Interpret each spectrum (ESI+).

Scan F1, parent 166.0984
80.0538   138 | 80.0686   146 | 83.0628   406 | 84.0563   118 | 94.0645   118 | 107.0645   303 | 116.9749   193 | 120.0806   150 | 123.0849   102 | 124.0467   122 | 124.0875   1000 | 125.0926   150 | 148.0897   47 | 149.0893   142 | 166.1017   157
The ion is C8H12N3O+. A better scan would help confirm this. RT = 4.9 min

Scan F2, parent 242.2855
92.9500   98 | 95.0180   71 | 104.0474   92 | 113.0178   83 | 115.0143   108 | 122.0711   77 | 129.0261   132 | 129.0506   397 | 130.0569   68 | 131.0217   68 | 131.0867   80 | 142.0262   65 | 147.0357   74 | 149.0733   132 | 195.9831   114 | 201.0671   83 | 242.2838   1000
Ion formula probably C16H36N+. A better scan would help confirm this. RT = 5.0 min

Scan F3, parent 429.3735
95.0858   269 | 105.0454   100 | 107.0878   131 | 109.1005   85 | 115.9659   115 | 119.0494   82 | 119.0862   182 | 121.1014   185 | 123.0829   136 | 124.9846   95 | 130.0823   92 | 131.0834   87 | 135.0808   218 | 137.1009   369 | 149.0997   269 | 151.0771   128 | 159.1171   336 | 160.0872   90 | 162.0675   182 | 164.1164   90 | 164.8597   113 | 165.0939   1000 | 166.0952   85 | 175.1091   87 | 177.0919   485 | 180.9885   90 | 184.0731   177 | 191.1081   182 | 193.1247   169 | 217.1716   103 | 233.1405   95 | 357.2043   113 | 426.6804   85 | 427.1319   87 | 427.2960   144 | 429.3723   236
The ion is C29H49O2+. Much of the strong signal is not assigned to this ion. RT = 5.0 min

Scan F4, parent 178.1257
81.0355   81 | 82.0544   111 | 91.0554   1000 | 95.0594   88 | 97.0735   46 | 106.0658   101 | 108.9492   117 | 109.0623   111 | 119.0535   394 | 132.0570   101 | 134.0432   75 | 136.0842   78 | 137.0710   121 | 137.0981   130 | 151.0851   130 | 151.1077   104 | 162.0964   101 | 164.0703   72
Ranked ion formulas (unconfirmed): C8H20NOS+ 0.09. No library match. RT = 5.1 min

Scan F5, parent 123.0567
78.0354   100 <C5H4N+ (CH3NO lost)> | 80.0512   754 <C5H6N+ (HNCO lost)> | 83.0609   68 | 96.0461   245 <C5H6NO+ (HCN lost)> | 123.0569   1000 <precursor>
Tentatively Nicotinamide, NC(=O)c1cccnc1 (C6H6N2O, [M+H]+). Class: Pyridines and derivatives. A better scan would help confirm this. Confidence 0.57. RT = 5.2 min.
Possible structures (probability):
- Nicotinamide, NC(=O)c1cccnc1 as [M+H]+: 0.57
- Isonicotinamide, NC(=O)c1ccncc1 as [M+H]+: 0.11
- pyridin-1-ium-1-carboxamide, NC(=O)[n+]1ccccc1 as [M+H]+: 0.03
- not listed: 0.29

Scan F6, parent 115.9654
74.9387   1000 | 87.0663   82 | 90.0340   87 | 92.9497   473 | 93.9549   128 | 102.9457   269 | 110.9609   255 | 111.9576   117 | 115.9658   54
Likely inorganic or metal-containing ion. Confidence 0.80. RT = 5.3 min

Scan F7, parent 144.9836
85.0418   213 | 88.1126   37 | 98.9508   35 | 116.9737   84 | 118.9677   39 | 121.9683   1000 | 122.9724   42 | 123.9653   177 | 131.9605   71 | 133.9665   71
Ion formula probably C5H2N2NaS+. A better scan would help confirm this. Much of the strong signal is not assigned to this ion. RT = 5.3 min

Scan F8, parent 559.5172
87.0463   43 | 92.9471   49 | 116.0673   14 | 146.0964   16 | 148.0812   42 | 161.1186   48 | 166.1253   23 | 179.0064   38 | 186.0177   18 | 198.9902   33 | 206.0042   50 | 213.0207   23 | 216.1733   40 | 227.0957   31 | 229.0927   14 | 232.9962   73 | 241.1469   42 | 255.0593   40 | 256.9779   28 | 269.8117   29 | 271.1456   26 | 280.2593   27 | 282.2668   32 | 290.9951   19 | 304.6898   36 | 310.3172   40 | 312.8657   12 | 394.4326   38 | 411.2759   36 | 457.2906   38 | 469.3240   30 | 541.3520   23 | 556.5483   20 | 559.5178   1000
The ion is C34H68N2NaO2+. Another ion of the same compound would help confirm this. RT = 5.3 min

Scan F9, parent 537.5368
281.2973   117 <C18H37N2+> | 282.2814   1000 <C18H36NO+> | 283.2842   179 | 299.3092   76 | 537.5400   31 <precursor>
[M+H]+ of C34H68N2O2; a weak lead is N-[2-(hexadecanoylamino)ethyl]hexadecanamide, CCCCCCCCCCCCCCCC(=O)NCCNC(=O)CCCCCCCCCCCCCCC or something close to it. Class: Fatty Acyls. Confidence 0.67. RT = 5.4 min.
Possible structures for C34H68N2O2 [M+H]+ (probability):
- N-[2-(hexadecanoylamino)ethyl]hexadecanamide, CCCCCCCCCCCCCCCC(=O)NCCNC(=O)CCCCCCCCCCCCCCC: 0.67
- not listed: 0.33

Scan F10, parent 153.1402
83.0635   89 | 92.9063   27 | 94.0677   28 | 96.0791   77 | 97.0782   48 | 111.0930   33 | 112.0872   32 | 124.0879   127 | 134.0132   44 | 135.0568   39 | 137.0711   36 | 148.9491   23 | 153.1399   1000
The ion is C9H17N2+. A better scan would help confirm this. RT = 5.4 min

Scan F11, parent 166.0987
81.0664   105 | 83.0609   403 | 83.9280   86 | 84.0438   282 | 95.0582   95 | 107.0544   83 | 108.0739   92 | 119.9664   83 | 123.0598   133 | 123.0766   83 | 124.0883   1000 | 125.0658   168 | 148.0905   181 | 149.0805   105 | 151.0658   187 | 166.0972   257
The ion is C8H12N3O+. A better scan would help confirm this. RT = 5.6 min

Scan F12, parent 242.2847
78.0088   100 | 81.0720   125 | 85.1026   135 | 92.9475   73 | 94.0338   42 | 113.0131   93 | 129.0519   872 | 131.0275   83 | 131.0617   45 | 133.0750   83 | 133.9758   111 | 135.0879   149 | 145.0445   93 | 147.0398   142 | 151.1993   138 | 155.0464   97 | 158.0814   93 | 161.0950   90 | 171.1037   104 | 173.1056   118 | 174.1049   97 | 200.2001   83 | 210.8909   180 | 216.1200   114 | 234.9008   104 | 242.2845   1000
Ion formula probably C16H36N+. Much of the strong signal is not assigned to this ion. RT = 5.6 min

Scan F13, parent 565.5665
281.2971   92 <C18H37N2+> | 282.2797   1000 <C18H36NO+> | 283.2822   188 | 299.3103   50 | 309.3272   116 <C20H41N2+> | 310.3111   790 <C20H40NO+> | 311.3143   208 | 327.3375   75 <C20H43N2O+> | 565.5690   67 <precursor>
[M+H]+ of C36H72N2O2; probably N-[2-(hexadecanoylamino)ethyl]octadecanamide, CCCCCCCCCCCCCCCCCC(=O)NCCNC(=O)CCCCCCCCCCCCCCC or a near isomer. Class: Fatty Acyls. Confidence 0.73. RT = 5.6 min.
Possible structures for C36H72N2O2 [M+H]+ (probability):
- N-[2-(hexadecanoylamino)ethyl]octadecanamide, CCCCCCCCCCCCCCCCCC(=O)NCCNC(=O)CCCCCCCCCCCCCCC: 0.73
- not listed: 0.27

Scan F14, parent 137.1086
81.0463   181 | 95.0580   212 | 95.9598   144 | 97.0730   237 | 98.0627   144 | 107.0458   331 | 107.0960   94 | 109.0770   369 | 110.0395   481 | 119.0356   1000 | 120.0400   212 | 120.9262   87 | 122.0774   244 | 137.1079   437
Neutral losses: C2H4 to 109.0770, C4H8 to 81.0463. Small ions: 109.0770 C6H9N2+, 81.0463 C4H5N2+. Formula: undetermined. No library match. RT = 5.7 min

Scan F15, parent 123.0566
78.0357   96 | 80.0509   829 <C5H6N+ (HNCO lost)> | 81.0556   34 | 83.0625   125 | 96.0457   196 <C5H6NO+ (HCN lost)> | 105.0436   32 | 106.0291   34 <C6H4NO+ (NH3 lost)> | 123.0565   1000 <precursor>
[M+H]+ of C6H6N2O, probably Nicotinamide, NC(=O)c1cccnc1. Class: Pyridines and derivatives. Confidence 0.89. RT = 5.7 min.
Possible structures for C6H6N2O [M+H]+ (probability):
- Nicotinamide, NC(=O)c1cccnc1: 0.89
- not listed: 0.11

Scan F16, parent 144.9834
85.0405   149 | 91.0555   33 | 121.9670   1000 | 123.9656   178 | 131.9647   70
Ion formula probably C5H2N2NaS+. A better scan would help confirm this. Much of the strong signal is not assigned to this ion. RT = 5.9 min

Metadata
MS platform: maXis
This injection: run type: blank
Study: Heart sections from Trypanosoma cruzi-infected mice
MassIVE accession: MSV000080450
